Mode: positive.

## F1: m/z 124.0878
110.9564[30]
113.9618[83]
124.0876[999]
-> Best ion formula, uncertain: C6H10N3+. This scan alone may not settle the call. Observed at 6.9 min.

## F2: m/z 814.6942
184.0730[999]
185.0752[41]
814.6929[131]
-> Tentatively the lipid SM 42:2;O2 (C47H93N2O6P, [M+H]+). The selected precursor is its M+1 isotope peak. Observed at 7.0 min.

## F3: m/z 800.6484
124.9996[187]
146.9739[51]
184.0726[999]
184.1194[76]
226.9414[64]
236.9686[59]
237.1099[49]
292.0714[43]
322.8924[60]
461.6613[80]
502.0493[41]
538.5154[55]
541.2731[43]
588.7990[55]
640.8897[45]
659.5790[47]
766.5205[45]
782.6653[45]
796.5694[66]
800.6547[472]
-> Tentatively the lipid PC O-38:2 (C46H90NO7P, [M+H]+). Observed at 7.0 min.
Peaks:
800.6547: C46H91NO7P+ precursor
184.0726: C5H15NO4P+
124.9996: C2H6O4P+

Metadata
Instrument: impact
Run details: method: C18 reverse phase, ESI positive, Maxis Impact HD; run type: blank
Study: Malawi Legume Study
Accession: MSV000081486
